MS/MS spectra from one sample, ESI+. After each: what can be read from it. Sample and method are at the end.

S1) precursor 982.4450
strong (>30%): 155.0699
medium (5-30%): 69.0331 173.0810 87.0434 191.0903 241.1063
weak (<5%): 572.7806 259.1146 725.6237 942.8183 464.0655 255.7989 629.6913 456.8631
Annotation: Likely formula C44H68O23 ([M+NH4]+, ion C44H72NO23+). A better scan would help confirm this. RT 1073 s.
Peaks: 241.1063 = C12H17O5+ | 191.0903 = C8H15O5+ | 173.0810 = C8H13O4+ | 155.0699 = C8H11O3+ | 87.0434 = C4H7O2+ | 69.0331 = C4H5O+
Ranked candidates for C44H68O23 [M+NH4]+: CC(O)CC(=O)OC(C)CC(=O)OC(C)CC(=O)OC(C)CC(=O)OC(C)CC(=O)OC(C)CC(=O)OC(C)CC(=O)OC(C)CC(=O)OC(C)CC(=O)OC(C)CC(=O)OC(C)CC(=O)O (in silico) 0.16 | not listed 0.84

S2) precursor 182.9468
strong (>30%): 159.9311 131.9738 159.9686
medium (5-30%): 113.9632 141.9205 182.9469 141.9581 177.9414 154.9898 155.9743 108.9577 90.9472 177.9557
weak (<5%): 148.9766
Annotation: Likely inorganic or metal-containing ion. RT 1487 s.

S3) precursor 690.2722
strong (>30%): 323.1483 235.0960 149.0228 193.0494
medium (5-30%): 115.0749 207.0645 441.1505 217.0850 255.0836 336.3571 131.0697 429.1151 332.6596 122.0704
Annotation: Likely formula C34H40O14 ([M+NH4]+, ion C34H44NO14+). Another ion of the same compound would help confirm this. RT 1028 s.
Peaks: 429.1151 = C22H21O9+ | 323.1483 = C17H23O6+ | 235.0960 = C13H15O4+ | 217.0850 = C13H13O3+ | 207.0645 = C11H11O4+ | 193.0494 = C10H9O4+ | 149.0228 = C8H5O3+ | 131.0697 = C6H11O3+ | 115.0749 = C6H11O2+

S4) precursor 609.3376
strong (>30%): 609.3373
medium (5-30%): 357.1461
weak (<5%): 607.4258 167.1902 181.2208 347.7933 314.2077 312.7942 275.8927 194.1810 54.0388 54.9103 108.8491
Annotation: The ion is C34H50NaO8+. Another ion of the same compound would help confirm this. RT 1474 s.

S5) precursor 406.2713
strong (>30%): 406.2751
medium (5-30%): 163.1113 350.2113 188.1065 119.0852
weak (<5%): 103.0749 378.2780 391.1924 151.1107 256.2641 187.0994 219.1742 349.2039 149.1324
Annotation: Mass differences fit CO to 378.2780. Small ions: 163.1113 C11H15O+, 149.1324 C11H17+, 119.0852 C9H11+, 103.0749 C5H11O2+. Candidate ion formulas, none certain: C27H36NO2+ 0.38. RT 1289 s.

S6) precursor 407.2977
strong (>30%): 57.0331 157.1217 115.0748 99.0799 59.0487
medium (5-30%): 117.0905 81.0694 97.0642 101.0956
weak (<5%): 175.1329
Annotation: [M+H]+ of C21H42O7; best candidate, uncertain: C=CCOCC(C)OCC(C)OCC(C)OCC(C)OCC(C)OCC(C)O. Class: Organooxygen compounds. RT 882 s.
Peaks: 157.1217 = C9H17O2+ | 117.0905 = C6H13O2+ | 115.0748 = C6H11O2+ | 101.0956 = C6H13O+ | 99.0799 = C6H11O+ | 97.0642 = C6H9O+ | 81.0694 = C6H9+ | 59.0487 = C3H7O+ | 57.0331 = C3H5O+
Ranked candidates for C21H42O7 [M+H]+: C=CCOCC(C)OCC(C)OCC(C)OCC(C)OCC(C)OCC(C)O 0.55 | not listed 0.45

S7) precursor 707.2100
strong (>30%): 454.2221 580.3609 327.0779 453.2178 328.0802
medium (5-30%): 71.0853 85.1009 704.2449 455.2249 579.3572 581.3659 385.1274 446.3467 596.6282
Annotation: Small ions: 85.1009 C6H13+, 71.0853 C5H11+. RT 1321 s.

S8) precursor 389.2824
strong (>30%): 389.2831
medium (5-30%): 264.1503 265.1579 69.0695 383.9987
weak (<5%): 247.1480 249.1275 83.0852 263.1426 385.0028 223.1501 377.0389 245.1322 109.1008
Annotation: Candidate ion formulas, none certain: C28H37O+ 0.76. Assuming C28H37O+: assigned ions: 265.1579 C19H21O+, 263.1426 C19H19O+, 249.1275 C18H17O+, 247.1480 C19H19+, 245.1322 C19H17+, 109.1008 C8H13+, 83.0852 C6H11+, 69.0695 C5H9+. RT 1342 s.

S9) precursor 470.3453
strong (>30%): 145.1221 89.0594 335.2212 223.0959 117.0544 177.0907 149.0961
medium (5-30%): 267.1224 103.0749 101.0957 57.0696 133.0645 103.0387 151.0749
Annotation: Ion formula probably C26H48NO6+. RT 1242 s.
Peaks: 223.0959 = C12H15O4+ | 177.0907 = C11H13O2+ | 151.0749 = C9H11O2+ | 149.0961 = C10H13O+ | 145.1221 = C8H17O2+ | 133.0645 = C9H9O+ | 117.0544 = C5H9O3+ | 103.0749 = C5H11O2+ | 103.0387 = C4H7O3+ | 101.0957 = C6H13O+ | 57.0696 = C4H9+

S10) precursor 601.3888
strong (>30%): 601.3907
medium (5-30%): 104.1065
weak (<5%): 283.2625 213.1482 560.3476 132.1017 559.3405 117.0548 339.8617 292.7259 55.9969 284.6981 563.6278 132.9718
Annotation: The ion is C30H58NaO10+. Another ion of the same compound would help confirm this. RT 1123 s.

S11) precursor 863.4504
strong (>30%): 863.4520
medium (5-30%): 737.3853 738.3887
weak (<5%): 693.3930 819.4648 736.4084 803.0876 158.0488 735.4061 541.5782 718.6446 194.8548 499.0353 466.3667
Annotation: The ion is C47H68NaO13+. Another ion of the same compound would help confirm this. RT 1246 s.

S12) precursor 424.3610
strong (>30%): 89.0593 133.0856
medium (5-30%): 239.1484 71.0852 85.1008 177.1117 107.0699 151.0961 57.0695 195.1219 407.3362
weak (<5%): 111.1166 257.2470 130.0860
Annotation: [M+NH4]+ of C22H46O6; probably Laureth-5, CCCCCCCCCCCCOCCOCCOCCOCCOCCO or a near isomer. Class: Organooxygen compounds. RT 1173 s.
Peaks: 407.3362 = C22H47O6+ (loss of NH3) | 239.1484 = C10H23O6+ | 195.1219 = C8H19O5+ | 151.0961 = C6H15O4+ | 111.1166 = C8H15+ | 107.0699 = C4H11O3+ | 85.1008 = C6H13+ | 71.0852 = C5H11+ | 57.0695 = C4H9+
Ranked candidates for C22H46O6 [M+NH4]+: Laureth-5, CCCCCCCCCCCCOCCOCCOCCOCCOCCO 0.81 | not listed 0.19

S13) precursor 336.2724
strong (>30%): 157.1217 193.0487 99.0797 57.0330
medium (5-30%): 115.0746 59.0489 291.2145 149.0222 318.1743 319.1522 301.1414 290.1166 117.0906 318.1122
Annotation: Mass differences fit C2H7N to 291.2145. Small ions: 117.0906 C6H13O2+, 115.0746 C6H11O2+, 59.0489 C3H7O+, 57.0330 C3H5O+. RT 681 s.

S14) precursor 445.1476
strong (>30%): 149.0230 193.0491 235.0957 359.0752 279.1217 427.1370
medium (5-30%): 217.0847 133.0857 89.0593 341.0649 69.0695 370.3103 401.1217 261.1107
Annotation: Likely formula C23H24O9 ([M+H]+, ion C23H25O9+). RT 849 s.
Peaks: 427.1370 = C23H23O8+ (loss of H2O) | 401.1217 = C21H21O8+ (loss of C2H4O) | 359.0752 = C18H15O8+ (loss of C5H10O) | 341.0649 = C18H13O7+ | 279.1217 = C15H19O5+ | 261.1107 = C15H17O4+ | 235.0957 = C13H15O4+ | 217.0847 = C13H13O3+ | 193.0491 = C10H9O4+ | 149.0230 = C8H5O3+ | 133.0857 = C6H13O3+ | 89.0593 = C4H9O2+ | 69.0695 = C5H9+

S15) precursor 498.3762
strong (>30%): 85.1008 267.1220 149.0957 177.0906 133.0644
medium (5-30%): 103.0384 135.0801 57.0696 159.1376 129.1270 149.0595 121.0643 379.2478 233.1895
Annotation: Ion formula probably C28H52NO6+. RT 1277 s.
Peaks: 267.1220 = C14H19O5+ | 233.1895 = C16H25O+ | 177.0906 = C11H13O2+ | 159.1376 = C9H19O2+ | 149.0957 = C10H13O+ | 149.0595 = C9H9O2+ | 135.0801 = C9H11O+ | 133.0644 = C9H9O+ | 129.1270 = C8H17O+ | 121.0643 = C8H9O+ | 103.0384 = C4H7O3+ | 85.1008 = C6H13+ | 57.0696 = C4H9+

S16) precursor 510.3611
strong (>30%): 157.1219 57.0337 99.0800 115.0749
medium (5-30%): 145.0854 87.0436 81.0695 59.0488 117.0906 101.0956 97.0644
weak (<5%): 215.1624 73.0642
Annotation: Likely formula C25H48O9 ([M+NH4]+, ion C25H52NO9+). RT 1109 s.
Peaks: 157.1219 = C9H17O2+ | 145.0854 = C7H13O3+ | 117.0906 = C6H13O2+ | 115.0749 = C6H11O2+ | 101.0956 = C6H13O+ | 99.0800 = C6H11O+ | 97.0644 = C6H9O+ | 87.0436 = C4H7O2+ | 81.0695 = C6H9+ | 59.0488 = C3H7O+ | 57.0337 = C3H5O+

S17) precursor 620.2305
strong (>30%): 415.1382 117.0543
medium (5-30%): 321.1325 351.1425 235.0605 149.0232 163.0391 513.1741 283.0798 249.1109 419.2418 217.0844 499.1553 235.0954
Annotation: Ion formula probably C30H38NO13+. RT 1127 s.
Peaks: 513.1741 = C27H29O10+ | 419.2418 = C24H35O6+ | 415.1382 = C22H23O8+ | 351.1425 = C18H23O7+ | 321.1325 = C17H21O6+ | 283.0798 = C13H15O7+ | 249.1109 = C14H17O4+ | 235.0954 = C13H15O4+ | 217.0844 = C13H13O3+ | 163.0391 = C9H7O3+ | 149.0232 = C8H5O3+ | 117.0543 = C5H9O3+
Ranked candidates for C30H34O13 [M+NH4]+: COc1cc2c(c(OC)c1OC)-c1cc3c(cc1C(OC1OC4COC(C)OC4C(O)C1O)C1COC(=O)C1C2)OCO3 0.18 | not listed 0.82

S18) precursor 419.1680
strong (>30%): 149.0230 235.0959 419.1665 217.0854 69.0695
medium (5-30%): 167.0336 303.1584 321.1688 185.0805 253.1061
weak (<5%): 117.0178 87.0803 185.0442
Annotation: Ion formula probably C22H27O8+. RT 859 s.
Peaks: 419.1665 = C22H27O8+ precursor | 321.1688 = C18H25O5+ (loss of C4H2O3) | 303.1584 = C18H23O4+ | 253.1061 = C13H17O5+ | 235.0959 = C13H15O4+ | 217.0854 = C13H13O3+ | 185.0805 = C9H13O4+ | 167.0336 = C8H7O4+ | 149.0230 = C8H5O3+ | 117.0178 = C4H5O4+ | 69.0695 = C5H9+

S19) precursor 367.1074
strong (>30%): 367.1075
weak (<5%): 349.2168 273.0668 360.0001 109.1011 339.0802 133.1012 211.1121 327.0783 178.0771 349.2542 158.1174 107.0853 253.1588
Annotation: Small ions: 158.1174 C8H16NO2+, 133.1012 C10H13+, 109.1011 C8H13+, 107.0853 C8H11+. RT 1129 s.

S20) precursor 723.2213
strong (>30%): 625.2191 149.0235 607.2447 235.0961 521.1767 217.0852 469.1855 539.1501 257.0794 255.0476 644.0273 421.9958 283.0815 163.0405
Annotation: No annotation. RT 1105 s.

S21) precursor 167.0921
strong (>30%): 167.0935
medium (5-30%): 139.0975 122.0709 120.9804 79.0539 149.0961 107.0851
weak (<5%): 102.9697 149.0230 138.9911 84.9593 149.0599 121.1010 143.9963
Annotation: Ion formula probably C7H11N4O+. RT 1539 s.

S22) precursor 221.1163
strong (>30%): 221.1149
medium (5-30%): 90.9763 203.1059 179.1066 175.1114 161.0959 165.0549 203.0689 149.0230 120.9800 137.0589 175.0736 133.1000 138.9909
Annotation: Mass differences fit H2O to 203.1059, C2H2O to 179.1066, CH2O2 to 175.1114, C2H4O2 to 161.0959. RT 1582 s.

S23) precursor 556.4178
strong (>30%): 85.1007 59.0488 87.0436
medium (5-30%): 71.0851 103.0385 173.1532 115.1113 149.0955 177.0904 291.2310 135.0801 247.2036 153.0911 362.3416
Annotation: Ion formula probably C31H58NO7+. RT 1295 s.
Peaks: 362.3416 = C24H44NO+ | 291.2310 = C19H31O2+ | 177.0904 = C11H13O2+ | 173.1532 = C10H21O2+ | 153.0911 = C9H13O2+ | 149.0955 = C10H13O+ | 135.0801 = C9H11O+ | 115.1113 = C7H15O+ | 103.0385 = C4H7O3+ | 87.0436 = C4H7O2+ | 85.1007 = C6H13+ | 71.0851 = C5H11+ | 59.0488 = C3H7O+

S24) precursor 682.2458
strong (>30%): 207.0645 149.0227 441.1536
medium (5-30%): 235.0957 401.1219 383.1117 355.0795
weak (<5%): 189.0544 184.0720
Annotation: Candidate ion formulas, none certain: C35H40NO13+ 0.51. Assuming C35H40NO13+: main product ions: 441.1536 C24H25O8+, 401.1219 C21H21O8+, 383.1117 C21H19O7+, 355.0795 C19H15O7+, 235.0957 C13H15O4+, 207.0645 C11H11O4+, 189.0544 C11H9O3+, 149.0227 C8H5O3+. RT 1087 s.

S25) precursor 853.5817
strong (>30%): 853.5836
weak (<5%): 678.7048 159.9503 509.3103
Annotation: The ion is C42H86NaO15+. Another ion of the same compound would help confirm this. RT 1120 s.

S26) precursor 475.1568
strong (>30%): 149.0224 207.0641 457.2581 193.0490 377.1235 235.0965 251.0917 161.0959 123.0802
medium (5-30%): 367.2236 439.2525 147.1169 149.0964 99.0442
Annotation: Ion formula probably C24H27O10+. RT 785 s.
Peaks: 235.0965 = C13H15O4+ | 207.0641 = C11H11O4+ | 193.0490 = C10H9O4+ | 161.0959 = C11H13O+ | 149.0964 = C10H13O+ | 149.0224 = C8H5O3+ | 147.1169 = C11H15+ | 123.0802 = C8H11O+ | 99.0442 = C5H7O2+

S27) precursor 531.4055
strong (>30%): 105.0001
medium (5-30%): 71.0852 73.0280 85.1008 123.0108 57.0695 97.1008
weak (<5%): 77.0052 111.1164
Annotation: [M+H]+ of C30H58O5S; probably CCCCCCCCCCCCOC(=O)CCSCCC(=O)OCCCCCCC(O)CCCCC or a near isomer. Class: Carboxylic acids and derivatives. RT 1366 s.
Peaks: 123.0108 = C3H7O3S+ | 105.0001 = C3H5O2S+ | 97.1008 = C7H13+ | 85.1008 = C6H13+ | 73.0280 = C3H5O2+ | 71.0852 = C5H11+ | 57.0695 = C4H9+
Ranked candidates for C30H58O5S [M+H]+: Didodecyl 3,3'-sulphinylbispropionate, CCCCCCCCCCCCOC(=O)CC[S+]([O-])CCC(=O)OCCCCCCCCCCCC 0.30 | CCCCCCCCCCCCOC(=O)CCSCCC(=O)OCCCCCCC(O)CCCCC 0.05 | CCCCCCCCCCCCOC(=O)CCSCC(O)C(=O)OCCCCCCCCCCCC 0.04 | CC(C)CCCCCCCCCOC(=O)CC[S+]([O-])CCC(=O)OCCCCCCCCCC(C)C (in silico) 0.03 | CCCCCCCCCCCCOC(=O)CCSCCC(=O)OCCCCCCCCCCCCO (in silico) 0.03 | not listed 0.55

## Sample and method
Source given for the study: environmental samples
Mass spectrometer: LTQ Orbitrap Elite
This injection: extract: solid phase extraction, PPL 200 mg; material: bulk seawater dissolved organic matter
Title: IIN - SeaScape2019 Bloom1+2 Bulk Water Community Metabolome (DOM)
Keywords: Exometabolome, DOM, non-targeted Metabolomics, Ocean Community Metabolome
